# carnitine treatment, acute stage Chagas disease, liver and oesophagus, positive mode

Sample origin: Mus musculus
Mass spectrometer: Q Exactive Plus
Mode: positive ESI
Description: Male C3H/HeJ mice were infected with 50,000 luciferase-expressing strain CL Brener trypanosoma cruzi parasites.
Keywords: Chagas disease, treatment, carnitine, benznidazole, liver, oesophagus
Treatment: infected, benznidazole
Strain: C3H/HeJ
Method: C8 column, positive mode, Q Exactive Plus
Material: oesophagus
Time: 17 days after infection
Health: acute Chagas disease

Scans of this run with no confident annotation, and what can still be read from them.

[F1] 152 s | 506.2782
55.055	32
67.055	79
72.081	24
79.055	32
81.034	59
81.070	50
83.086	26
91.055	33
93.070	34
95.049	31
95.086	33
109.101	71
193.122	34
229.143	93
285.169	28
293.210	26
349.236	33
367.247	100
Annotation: Low-mass fragments fit 109.101 C8H13+, 95.086 C7H11+, 95.049 C6H7O+, 93.070 C7H9+, 91.055 C7H7+, 83.086 C6H11+, 81.070 C6H9+, 81.034 C5H5O+, 79.055 C6H7+, 72.081 C4H10N+, 67.055 C5H7+, 55.055 C4H7+. Commonly read as 91.055 (benzyl or tropylium), though other structures fit.

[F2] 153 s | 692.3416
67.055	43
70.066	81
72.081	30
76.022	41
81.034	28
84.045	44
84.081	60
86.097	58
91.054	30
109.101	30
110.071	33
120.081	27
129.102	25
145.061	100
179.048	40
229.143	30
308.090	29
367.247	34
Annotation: Low-mass fragments fit 145.061 C5H9N2O3+, 120.081 C8H10N+, 110.071 C5H8N3+, 109.101 C8H13+, 91.054 C7H7+, 86.097 C5H12N+, 84.081 C5H10N+, 84.045 C4H6NO+, 81.034 C5H5O+, 72.081 C4H10N+, 70.066 C4H8N+, 67.055 C5H7+. Commonly read as 120.081 (phenylalanine immonium), 110.071 (histidine immonium), 91.054 (benzyl or tropylium), though other structures fit.

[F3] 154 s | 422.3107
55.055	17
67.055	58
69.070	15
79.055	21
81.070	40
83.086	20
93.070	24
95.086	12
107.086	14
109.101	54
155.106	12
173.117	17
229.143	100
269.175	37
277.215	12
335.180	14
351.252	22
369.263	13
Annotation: Likely the lipid MG 18:1;O3 (C21H40O7, [M+NH4]+). Confidence 0.71.
Assigned peaks: 55.055 C4H7+; 67.055 C5H7+; 69.070 C5H9+; 79.055 C6H7+; 81.070 C6H9+; 83.086 C6H11+; 93.070 C7H9+; 95.086 C7H11+; 107.086 C8H11+; 109.101 C8H13+; 173.117 C9H17O3+; 229.143 C12H21O4+; 351.252 C21H35O4+; 369.263 C21H37O5+

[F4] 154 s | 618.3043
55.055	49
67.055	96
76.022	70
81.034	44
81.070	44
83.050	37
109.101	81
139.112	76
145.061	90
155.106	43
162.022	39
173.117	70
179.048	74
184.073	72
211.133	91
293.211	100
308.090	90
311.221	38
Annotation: Ranked ion formulas (unconfirmed): C28H48N3O10S+ (100% of fragment height). Low-mass fragments fit 145.061 C5H9N2O3+, 109.101 C8H13+, 83.050 C5H7O+, 81.070 C6H9+, 81.034 C5H5O+, 67.055 C5H7+, 55.055 C4H7+.

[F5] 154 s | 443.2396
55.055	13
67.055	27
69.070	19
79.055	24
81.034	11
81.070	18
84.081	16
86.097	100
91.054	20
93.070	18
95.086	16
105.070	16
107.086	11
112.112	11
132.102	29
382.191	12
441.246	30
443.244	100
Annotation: Low-mass fragments fit 112.112 C7H14N+, 107.086 C8H11+, 105.070 C8H9+, 95.086 C7H11+, 93.070 C7H9+, 91.054 C7H7+, 86.097 C5H12N+, 84.081 C5H10N+, 81.070 C6H9+, 81.034 C5H5O+, 79.055 C6H7+, 69.070 C5H9+, 67.055 C5H7+, 55.055 C4H7+. Commonly read as 91.054 (benzyl or tropylium), 86.097 (leucine or isoleucine immonium), 84.081 (lysine or pipecolate immonium), though other structures fit.

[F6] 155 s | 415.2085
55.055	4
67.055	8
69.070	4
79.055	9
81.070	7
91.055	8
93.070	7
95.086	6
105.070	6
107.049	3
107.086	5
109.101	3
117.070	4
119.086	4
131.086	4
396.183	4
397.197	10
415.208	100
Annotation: Ranked ion formulas (unconfirmed): C19H31N2O8+ (92% of fragment height). Low-mass fragments fit 131.086 C10H11+, 119.086 C9H11+, 117.070 C9H9+, 109.101 C8H13+, 107.086 C8H11+, 107.049 C7H7O+, 105.070 C8H9+, 95.086 C7H11+, 93.070 C7H9+, 91.055 C7H7+, 81.070 C6H9+, 79.055 C6H7+, 69.070 C5H9+, 67.055 C5H7+, 55.055 C4H7+. Commonly read as 91.055 (benzyl or tropylium), though other structures fit.

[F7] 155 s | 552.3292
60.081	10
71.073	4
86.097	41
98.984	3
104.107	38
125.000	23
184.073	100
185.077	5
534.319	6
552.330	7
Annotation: A weak lead: LPC 18:2;O2, C26H50NO9P, [M+H]+. Confidence 0.90.
Assigned peaks: 60.081 C3H10N+; 86.097 C5H12N+; 104.107 C5H14NO+; 125.000 C2H6O4P+; 184.073 C5H15NO4P+; 534.319 C26H49NO8P+; 552.330 C26H51NO9P+ precursor

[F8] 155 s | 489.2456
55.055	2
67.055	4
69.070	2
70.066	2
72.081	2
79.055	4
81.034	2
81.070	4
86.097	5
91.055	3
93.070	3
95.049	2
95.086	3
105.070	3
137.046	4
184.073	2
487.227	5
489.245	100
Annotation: Low-mass fragments fit 105.070 C8H9+, 95.086 C7H11+, 95.049 C6H7O+, 93.070 C7H9+, 91.055 C7H7+, 86.097 C5H12N+, 81.070 C6H9+, 81.034 C5H5O+, 79.055 C6H7+, 72.081 C4H10N+, 70.066 C4H8N+, 69.070 C5H9+, 67.055 C5H7+, 55.055 C4H7+. Commonly read as 91.055 (benzyl or tropylium), 70.066 (proline immonium), though other structures fit.

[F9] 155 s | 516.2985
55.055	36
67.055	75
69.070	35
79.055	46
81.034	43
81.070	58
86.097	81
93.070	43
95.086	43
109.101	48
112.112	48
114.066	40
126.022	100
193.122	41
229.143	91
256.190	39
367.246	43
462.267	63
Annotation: Ion formula probably C26H46NO7S+. Confidence 0.88.
Assigned peaks: 55.055 C4H7+; 67.055 C5H7+; 69.070 C5H9+; 79.055 C6H7+; 81.034 C5H5O+; 81.070 C6H9+; 86.097 C5H12N+; 93.070 C7H9+; 95.086 C7H11+; 109.101 C8H13+; 112.112 C7H14N+; 126.022 C2H8NO3S+; 193.122 C12H17O2+; 256.190 C14H26NO3+; 367.246 C25H35S+; 462.267 C26H40NO4S+

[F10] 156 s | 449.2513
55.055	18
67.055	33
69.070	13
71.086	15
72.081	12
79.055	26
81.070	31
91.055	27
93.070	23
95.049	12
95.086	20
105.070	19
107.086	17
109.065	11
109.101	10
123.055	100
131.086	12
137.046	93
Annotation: Low-mass fragments fit 131.086 C10H11+, 109.101 C8H13+, 109.065 C7H9O+, 107.086 C8H11+, 105.070 C8H9+, 95.086 C7H11+, 95.049 C6H7O+, 93.070 C7H9+, 91.055 C7H7+, 81.070 C6H9+, 79.055 C6H7+, 72.081 C4H10N+, 71.086 C5H11+, 69.070 C5H9+, 67.055 C5H7+, 55.055 C4H7+. Commonly read as 91.055 (benzyl or tropylium), though other structures fit.

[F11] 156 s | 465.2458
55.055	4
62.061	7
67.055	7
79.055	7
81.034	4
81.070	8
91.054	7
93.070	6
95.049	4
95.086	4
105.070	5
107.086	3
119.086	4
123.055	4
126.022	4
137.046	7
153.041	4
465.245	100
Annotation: Low-mass fragments fit 119.086 C9H11+, 107.086 C8H11+, 105.070 C8H9+, 95.086 C7H11+, 95.049 C6H7O+, 93.070 C7H9+, 91.054 C7H7+, 81.070 C6H9+, 81.034 C5H5O+, 79.055 C6H7+, 67.055 C5H7+, 62.061 C2H8NO+, 55.055 C4H7+. Commonly read as 91.054 (benzyl or tropylium), though other structures fit.

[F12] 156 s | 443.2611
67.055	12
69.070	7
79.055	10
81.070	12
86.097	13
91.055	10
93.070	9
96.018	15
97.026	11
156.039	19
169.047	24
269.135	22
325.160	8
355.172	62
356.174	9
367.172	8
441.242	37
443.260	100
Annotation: Low-mass fragments fit 93.070 C7H9+, 91.055 C7H7+, 86.097 C5H12N+, 81.070 C6H9+, 79.055 C6H7+, 69.070 C5H9+, 67.055 C5H7+. Commonly read as 91.055 (benzyl or tropylium), 86.097 (leucine or isoleucine immonium), though other structures fit.

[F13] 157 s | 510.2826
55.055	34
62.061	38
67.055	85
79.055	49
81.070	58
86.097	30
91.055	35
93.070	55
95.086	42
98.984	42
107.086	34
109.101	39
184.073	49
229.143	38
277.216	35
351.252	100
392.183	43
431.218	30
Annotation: Ranked ion formulas (unconfirmed): C28H41NNaO6+ (96% of fragment height). Low-mass fragments fit 109.101 C8H13+, 107.086 C8H11+, 95.086 C7H11+, 93.070 C7H9+, 91.055 C7H7+, 86.097 C5H12N+, 81.070 C6H9+, 79.055 C6H7+, 67.055 C5H7+, 62.061 C2H8NO+, 55.055 C4H7+. Commonly read as 91.055 (benzyl or tropylium), though other structures fit.

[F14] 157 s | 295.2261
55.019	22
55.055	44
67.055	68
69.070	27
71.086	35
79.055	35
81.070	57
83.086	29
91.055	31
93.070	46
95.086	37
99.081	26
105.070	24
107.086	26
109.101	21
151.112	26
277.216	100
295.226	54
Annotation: Composition C18H31O3+; not identified further. Confidence 1.00.
Assigned peaks: 55.019 C3H3O+; 55.055 C4H7+; 67.055 C5H7+; 69.070 C5H9+; 71.086 C5H11+; 79.055 C6H7+; 81.070 C6H9+; 83.086 C6H11+; 91.055 C7H7+; 93.070 C7H9+; 95.086 C7H11+; 99.081 C6H11O+; 105.070 C8H9+; 107.086 C8H11+; 109.101 C8H13+; 151.112 C10H15O+; 295.226 C18H31O3+ precursor

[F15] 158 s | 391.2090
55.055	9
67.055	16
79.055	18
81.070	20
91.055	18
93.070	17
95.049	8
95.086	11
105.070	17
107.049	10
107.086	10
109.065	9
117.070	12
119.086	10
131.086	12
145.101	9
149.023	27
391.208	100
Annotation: Ranked ion formulas (unconfirmed): C20H32NaO6+ (100% of fragment height). Low-mass fragments fit 145.101 C11H13+, 131.086 C10H11+, 119.086 C9H11+, 117.070 C9H9+, 109.065 C7H9O+, 107.086 C8H11+, 107.049 C7H7O+, 105.070 C8H9+, 95.086 C7H11+, 95.049 C6H7O+, 93.070 C7H9+, 91.055 C7H7+, 81.070 C6H9+, 79.055 C6H7+, 67.055 C5H7+, 55.055 C4H7+. Commonly read as 91.055 (benzyl or tropylium), though other structures fit.
